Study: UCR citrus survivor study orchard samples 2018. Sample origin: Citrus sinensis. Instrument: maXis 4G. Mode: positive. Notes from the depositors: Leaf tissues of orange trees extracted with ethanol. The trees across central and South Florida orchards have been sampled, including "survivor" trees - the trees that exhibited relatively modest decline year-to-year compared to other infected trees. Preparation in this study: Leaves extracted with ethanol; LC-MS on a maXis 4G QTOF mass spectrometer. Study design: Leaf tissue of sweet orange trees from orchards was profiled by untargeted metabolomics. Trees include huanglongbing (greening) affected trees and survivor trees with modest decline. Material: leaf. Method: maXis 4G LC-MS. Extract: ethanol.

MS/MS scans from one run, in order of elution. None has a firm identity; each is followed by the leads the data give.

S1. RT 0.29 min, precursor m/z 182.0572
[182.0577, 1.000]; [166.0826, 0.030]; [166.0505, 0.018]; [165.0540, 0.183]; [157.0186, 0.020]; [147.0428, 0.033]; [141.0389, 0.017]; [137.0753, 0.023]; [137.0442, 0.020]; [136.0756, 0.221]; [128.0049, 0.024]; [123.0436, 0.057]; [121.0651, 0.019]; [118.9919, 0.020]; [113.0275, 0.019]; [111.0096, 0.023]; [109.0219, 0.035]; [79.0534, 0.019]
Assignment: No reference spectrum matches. No formula scored well. By mass alone: 121.0651 C8H9O+, 79.0534 C6H7+.

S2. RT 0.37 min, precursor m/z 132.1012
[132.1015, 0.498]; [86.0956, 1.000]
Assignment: Tentatively Leucine, CC(C)CC(N)C(=O)O or a related isomer (C6H13NO2, [M+H]+). A better scan would help confirm this. Confidence 0.51.
Peaks: m/z 86.0956 C5H12N+ loss of CH2O2 | m/z 132.1015 C6H14NO2+ precursor
Candidates for C6H13NO2 [M+H]+, with the chance of each: Leucine, CC(C)CC(N)C(=O)O, p=51% | Isoleucine, CCC(C)C(N)C(=O)O, p=8% | not listed, p=41%

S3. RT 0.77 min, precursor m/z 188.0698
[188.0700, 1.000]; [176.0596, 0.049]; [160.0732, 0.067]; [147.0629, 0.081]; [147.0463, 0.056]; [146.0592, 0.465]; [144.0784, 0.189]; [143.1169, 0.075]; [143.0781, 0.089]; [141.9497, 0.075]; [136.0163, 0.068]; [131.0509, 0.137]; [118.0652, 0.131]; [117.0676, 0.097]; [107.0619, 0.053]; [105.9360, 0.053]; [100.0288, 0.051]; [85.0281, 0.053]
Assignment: The ion is C11H10NO2+.

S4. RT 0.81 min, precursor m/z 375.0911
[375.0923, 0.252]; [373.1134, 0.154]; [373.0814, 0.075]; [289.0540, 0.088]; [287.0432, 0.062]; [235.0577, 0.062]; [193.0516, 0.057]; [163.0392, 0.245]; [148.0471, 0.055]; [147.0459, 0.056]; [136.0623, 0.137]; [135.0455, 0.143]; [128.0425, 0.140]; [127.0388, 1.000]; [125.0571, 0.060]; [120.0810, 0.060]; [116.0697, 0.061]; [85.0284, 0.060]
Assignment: Ion formula probably C15H19O11+. A better scan would help confirm this. Confidence 0.77.
Peaks: m/z 85.0284 C4H5O2+ | m/z 127.0388 C6H7O3+ | m/z 163.0392 C9H7O3+ | m/z 235.0577 C12H11O5+ | m/z 289.0540 C11H13O9+ loss of C4H6O2 | m/z 375.0923 C15H19O11+ precursor

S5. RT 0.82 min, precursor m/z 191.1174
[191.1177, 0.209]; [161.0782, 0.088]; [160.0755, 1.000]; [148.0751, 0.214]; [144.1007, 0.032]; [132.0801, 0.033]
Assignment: [M+H]+ of C11H14N2O, probably N-Methylserotonin, CNCCc1c[nH]c2ccc(O)cc12. Class: Indoles and derivatives. Confidence 0.78.
Peaks: m/z 148.0751 C9H10NO+ loss of C2H5N | m/z 160.0755 C10H10NO+ loss of CH5N | m/z 191.1177 C11H15N2O+ precursor
Candidates for C11H14N2O [M+H]+, with the chance of each: N-Methylserotonin, CNCCc1c[nH]c2ccc(O)cc12, p=78% | not listed, p=22%

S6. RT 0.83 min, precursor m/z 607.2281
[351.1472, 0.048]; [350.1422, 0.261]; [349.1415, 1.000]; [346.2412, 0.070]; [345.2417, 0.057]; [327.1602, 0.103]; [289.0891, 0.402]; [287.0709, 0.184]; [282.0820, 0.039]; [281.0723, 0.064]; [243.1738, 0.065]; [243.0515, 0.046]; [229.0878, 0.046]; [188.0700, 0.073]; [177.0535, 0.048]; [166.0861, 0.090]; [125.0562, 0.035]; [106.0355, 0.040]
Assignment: Ion C35H36NaO8+, likely [M+Na]+ of C35H36O8; structure open. A better scan would help confirm this. Confidence 0.78.
Peaks: m/z 177.0535 C10H9O3+ | m/z 243.1738 C17H23O+ | m/z 287.0709 C10H16NaO8+

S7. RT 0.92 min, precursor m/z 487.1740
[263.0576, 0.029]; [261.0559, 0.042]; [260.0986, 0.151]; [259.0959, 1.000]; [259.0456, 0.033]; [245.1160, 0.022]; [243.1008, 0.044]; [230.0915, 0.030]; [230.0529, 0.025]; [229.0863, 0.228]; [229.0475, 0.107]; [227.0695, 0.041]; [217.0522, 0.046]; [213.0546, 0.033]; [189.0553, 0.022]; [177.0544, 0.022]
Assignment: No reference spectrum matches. Formula candidates: C21H31N2O9S+ (score 0.17, explains 97%).

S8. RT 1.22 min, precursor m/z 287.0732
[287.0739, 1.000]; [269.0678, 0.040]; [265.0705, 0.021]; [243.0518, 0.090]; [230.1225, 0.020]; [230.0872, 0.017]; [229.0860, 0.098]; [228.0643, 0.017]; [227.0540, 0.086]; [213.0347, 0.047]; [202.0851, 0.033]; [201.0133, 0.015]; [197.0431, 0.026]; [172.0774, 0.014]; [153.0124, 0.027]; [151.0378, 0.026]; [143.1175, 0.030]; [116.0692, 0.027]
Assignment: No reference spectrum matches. No formula scored well. By mass alone: 116.0692 C5H10NO2+.

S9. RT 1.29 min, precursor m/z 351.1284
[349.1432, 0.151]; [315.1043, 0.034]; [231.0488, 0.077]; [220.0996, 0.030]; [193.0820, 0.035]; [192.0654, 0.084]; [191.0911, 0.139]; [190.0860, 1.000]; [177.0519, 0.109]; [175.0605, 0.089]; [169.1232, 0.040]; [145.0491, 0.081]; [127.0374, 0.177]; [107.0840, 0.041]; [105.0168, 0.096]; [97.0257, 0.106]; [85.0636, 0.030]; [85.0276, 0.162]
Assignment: Ion formula probably C14H23O10+. A better scan would help confirm this. Much of the strong signal is not assigned to this ion.

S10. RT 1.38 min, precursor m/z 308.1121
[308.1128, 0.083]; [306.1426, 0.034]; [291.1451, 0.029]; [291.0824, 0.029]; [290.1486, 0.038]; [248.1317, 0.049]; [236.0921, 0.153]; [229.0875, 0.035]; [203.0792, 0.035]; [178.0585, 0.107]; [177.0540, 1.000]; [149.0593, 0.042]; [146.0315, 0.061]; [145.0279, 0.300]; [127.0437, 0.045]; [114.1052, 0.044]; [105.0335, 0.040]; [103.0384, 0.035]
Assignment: Ion C15H18NO6+, likely [M+H]+ of C15H17NO6; structure open. Confidence 0.88.
Peaks: m/z 105.0335 C7H5O+ | m/z 145.0279 C9H5O2+ | m/z 149.0593 C9H9O2+ | m/z 177.0540 C10H9O3+ | m/z 236.0921 C12H14NO4+ loss of C3H4O2 | m/z 308.1128 C15H18NO6+ precursor

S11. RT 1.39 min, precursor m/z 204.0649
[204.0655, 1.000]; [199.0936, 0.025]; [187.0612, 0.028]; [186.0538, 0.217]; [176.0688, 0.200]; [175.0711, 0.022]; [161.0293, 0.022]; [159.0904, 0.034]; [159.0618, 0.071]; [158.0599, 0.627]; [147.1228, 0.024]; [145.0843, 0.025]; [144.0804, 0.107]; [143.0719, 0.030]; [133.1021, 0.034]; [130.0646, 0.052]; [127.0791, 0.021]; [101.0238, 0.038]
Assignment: Ion C11H10NO3+, likely [M+H]+ of C11H9NO3; structure open. Confidence 0.80.
Peaks: m/z 101.0238 C4H5O3+ | m/z 130.0646 C9H8N+ loss of C2H2O3 | m/z 158.0599 C10H8NO+ loss of CH2O2 | m/z 176.0688 C10H10NO2+ loss of CO | m/z 186.0538 C11H8NO2+ loss of H2O | m/z 204.0655 C11H10NO3+ precursor
Candidates for C11H9NO3 [M+H]+, with the chance of each: Indole-3-pyrubate, O=C(O)C(=O)Cc1c[nH]c2ccccc12, p=10% | not listed, p=90%

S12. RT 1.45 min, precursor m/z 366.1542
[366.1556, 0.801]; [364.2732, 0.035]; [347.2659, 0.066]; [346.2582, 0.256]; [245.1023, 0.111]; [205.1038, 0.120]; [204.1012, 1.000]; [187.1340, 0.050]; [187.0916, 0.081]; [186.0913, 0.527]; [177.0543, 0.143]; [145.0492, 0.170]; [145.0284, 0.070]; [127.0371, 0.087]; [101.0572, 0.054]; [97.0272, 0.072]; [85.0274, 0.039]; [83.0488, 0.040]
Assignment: Ion C18H24NO7+, likely [M+H]+ of C18H23NO7; structure open. Confidence 0.80.
Peaks: m/z 83.0488 C5H7O+ | m/z 97.0272 C5H5O2+ | m/z 145.0284 C9H5O2+ | m/z 145.0492 C6H9O4+ | m/z 177.0543 C10H9O3+ | m/z 186.0913 C12H12NO+ | m/z 204.1012 C12H14NO2+ | m/z 245.1023 C11H17O6+ | m/z 366.1556 C18H24NO7+ precursor
Candidates for C18H23NO7 [M+H]+, with the chance of each: O=C(CCCc1c[nH]c2ccccc12)OC1OC(CO)C(O)C(O)C1O, p=18% | OCC1OC(OCCNc2cc(O)cc3ccccc23)C(O)C(O)C1O (in silico), p=5% | not listed, p=77%

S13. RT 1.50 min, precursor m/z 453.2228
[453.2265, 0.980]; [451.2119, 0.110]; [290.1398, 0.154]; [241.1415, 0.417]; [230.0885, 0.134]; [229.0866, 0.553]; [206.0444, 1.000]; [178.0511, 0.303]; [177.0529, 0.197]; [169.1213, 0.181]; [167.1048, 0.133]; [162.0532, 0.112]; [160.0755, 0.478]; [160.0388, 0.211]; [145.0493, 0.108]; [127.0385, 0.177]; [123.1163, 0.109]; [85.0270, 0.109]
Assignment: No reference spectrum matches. No formula scored well. By mass alone: 123.1163 C9H15+.

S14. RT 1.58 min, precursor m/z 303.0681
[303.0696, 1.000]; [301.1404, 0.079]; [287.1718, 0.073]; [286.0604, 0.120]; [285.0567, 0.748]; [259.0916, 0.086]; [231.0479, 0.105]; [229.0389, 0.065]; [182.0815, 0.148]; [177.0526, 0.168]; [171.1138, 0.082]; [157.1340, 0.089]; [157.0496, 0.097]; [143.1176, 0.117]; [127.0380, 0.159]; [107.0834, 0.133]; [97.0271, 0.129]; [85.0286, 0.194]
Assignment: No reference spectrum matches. No formula scored well. Mass differences fit H2O to 285.0567. By mass alone: 85.0286 C4H5O2+.

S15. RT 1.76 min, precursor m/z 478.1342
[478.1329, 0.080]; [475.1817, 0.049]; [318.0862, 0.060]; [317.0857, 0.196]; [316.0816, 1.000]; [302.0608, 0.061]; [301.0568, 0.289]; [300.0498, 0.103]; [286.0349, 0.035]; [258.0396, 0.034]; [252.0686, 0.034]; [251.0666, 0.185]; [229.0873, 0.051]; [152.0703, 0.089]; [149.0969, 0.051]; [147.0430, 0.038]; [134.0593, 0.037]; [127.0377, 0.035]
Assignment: Ion formula probably C22H24NO11+. Confidence 0.58.
Peaks: m/z 152.0703 C8H10NO2+ | m/z 300.0498 C15H10NO6+ | m/z 301.0568 C15H11NO6+• | m/z 316.0816 C16H14NO6+ | m/z 478.1329 C22H24NO11+ precursor

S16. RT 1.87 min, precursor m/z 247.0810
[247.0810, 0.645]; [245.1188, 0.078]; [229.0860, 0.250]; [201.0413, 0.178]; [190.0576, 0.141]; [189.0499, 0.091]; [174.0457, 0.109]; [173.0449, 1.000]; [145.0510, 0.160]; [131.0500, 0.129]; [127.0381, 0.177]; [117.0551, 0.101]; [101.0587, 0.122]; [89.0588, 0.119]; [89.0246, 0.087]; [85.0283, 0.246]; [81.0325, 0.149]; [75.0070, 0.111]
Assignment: Ion formula probably C10H15O7+. A better scan would help confirm this.

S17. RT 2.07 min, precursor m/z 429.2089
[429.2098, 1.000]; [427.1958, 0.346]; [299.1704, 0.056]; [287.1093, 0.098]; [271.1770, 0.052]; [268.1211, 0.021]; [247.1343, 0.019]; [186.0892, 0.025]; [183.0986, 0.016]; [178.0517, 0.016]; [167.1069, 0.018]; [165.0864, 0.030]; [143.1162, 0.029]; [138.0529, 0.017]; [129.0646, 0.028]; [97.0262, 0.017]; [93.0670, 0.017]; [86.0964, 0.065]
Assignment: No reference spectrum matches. No formula scored well. By mass alone: 167.1069 C10H15O2+, 129.0646 C5H9N2O2+, 86.0964 C5H12N+.

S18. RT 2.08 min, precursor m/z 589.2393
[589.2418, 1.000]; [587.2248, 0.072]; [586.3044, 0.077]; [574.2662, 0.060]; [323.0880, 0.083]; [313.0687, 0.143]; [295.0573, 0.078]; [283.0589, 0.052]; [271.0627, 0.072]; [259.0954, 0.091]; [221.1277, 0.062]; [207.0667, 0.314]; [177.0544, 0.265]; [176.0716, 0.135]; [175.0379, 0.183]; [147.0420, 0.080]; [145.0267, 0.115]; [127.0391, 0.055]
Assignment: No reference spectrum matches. No formula scored well. By mass alone: 127.0391 C6H7O3+.

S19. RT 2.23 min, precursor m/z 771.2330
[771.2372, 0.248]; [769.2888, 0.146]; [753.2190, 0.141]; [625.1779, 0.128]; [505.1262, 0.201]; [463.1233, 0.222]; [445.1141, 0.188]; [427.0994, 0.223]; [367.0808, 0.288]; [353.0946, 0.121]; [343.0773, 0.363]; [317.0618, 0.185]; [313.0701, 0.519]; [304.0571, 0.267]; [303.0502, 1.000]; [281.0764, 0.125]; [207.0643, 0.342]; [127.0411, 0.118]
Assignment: Ion formula probably C34H43O20+. Confidence 0.58.
Peaks: m/z 207.0643 C11H11O4+ | m/z 303.0502 C15H11O7+ | m/z 304.0571 C15H12O7+• | m/z 313.0701 C17H13O6+ | m/z 367.0808 C20H15O7+ | m/z 427.0994 C22H19O9+ | m/z 463.1233 C22H23O11+ | m/z 753.2190 C34H41O19+ loss of H2O | m/z 771.2372 C34H43O20+ precursor
Candidates for C34H42O20 [M+H]+, with the chance of each: 7-O-[alpha-rhamnosyl-(1->2)-glucosyl]isoscoparin, COc1cc(-c2cc(=O)c3c(O)c(C4OC(CO)C(O)C(O)C4O)c(OC4OC(CO)C(O)C(O)C4OC4OC(C)C(O)C(O)C4O)cc3o2)ccc1O, p=10% | COc1cc(-c2cc(=O)c3c(O)c(C4OC(CO)C(O)C(O)C4O)c(OC4OC(COC5OC(C)C(O)C(O)C5O)C(O)C(O)C4O)cc3o2)ccc1O (in silico), p=4% | not listed, p=86%

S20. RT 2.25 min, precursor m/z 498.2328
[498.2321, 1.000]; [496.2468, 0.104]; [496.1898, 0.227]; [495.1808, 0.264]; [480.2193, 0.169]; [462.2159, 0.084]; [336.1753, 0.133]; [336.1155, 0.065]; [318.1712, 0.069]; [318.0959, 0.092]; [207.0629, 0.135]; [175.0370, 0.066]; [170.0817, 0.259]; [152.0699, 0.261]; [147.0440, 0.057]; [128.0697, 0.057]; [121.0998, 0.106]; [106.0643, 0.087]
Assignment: Ion formula probably C24H36NO10+. A better scan would help confirm this.

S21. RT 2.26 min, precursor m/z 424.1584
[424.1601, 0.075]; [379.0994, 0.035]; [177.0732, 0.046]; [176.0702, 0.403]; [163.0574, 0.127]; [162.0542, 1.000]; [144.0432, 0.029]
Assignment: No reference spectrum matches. Formula candidates: C24H26NO4S+ (score 0.14, explains 92%).

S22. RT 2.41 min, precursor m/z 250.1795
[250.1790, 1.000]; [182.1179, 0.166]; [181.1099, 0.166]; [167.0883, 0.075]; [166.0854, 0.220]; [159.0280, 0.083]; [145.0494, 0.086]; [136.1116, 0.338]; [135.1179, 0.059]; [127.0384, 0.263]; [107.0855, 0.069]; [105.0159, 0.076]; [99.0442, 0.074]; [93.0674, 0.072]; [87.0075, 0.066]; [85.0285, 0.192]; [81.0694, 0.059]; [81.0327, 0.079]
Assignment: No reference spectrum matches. No formula scored well. By mass alone: 136.1116 C9H14N+, 107.0855 C8H11+, 99.0442 C5H7O2+, 85.0285 C4H5O2+, 81.0694 C6H9+.

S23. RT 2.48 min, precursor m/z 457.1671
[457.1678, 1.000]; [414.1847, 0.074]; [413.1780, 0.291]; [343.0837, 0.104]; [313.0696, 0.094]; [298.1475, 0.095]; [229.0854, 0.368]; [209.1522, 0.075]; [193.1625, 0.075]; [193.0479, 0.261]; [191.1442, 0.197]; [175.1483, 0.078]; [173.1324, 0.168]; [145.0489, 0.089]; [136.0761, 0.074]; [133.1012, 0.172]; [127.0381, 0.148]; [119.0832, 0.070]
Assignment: The ion at 229.0854 would be the monomer if this is a proton-bound dimer. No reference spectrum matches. No formula scored well. Mass differences fit CO2 to 413.1780. By mass alone: 173.1324 C13H17+, 133.1012 C10H13+.

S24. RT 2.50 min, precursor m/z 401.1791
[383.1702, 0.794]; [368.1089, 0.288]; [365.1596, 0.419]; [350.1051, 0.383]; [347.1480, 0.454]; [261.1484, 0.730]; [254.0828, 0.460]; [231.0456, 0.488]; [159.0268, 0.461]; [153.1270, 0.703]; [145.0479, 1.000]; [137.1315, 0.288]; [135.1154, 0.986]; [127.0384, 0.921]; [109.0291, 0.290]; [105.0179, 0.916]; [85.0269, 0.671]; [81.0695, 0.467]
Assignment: Ion formula probably C19H29O9+. Confidence 0.59.
Peaks: m/z 81.0695 C6H9+ | m/z 105.0179 C3H5O4+ | m/z 127.0384 C6H7O3+ | m/z 135.1154 C10H15+ | m/z 137.1315 C10H17+ | m/z 145.0479 C6H9O4+ | m/z 153.1270 C10H17O+ | m/z 261.1484 C16H21O3+ | m/z 347.1480 C19H23O6+ loss of 3 H2O | m/z 365.1596 C19H25O7+ loss of 2 H2O | m/z 383.1702 C19H27O8+ loss of H2O

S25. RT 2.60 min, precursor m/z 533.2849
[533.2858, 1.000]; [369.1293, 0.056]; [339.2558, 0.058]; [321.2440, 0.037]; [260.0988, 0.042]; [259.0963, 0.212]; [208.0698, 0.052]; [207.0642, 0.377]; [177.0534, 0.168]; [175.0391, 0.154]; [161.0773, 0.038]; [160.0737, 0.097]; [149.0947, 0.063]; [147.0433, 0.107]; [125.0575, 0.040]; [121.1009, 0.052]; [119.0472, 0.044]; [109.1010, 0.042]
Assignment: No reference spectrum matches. No formula scored well. By mass alone: 121.1009 C9H13+, 109.1010 C8H13+.
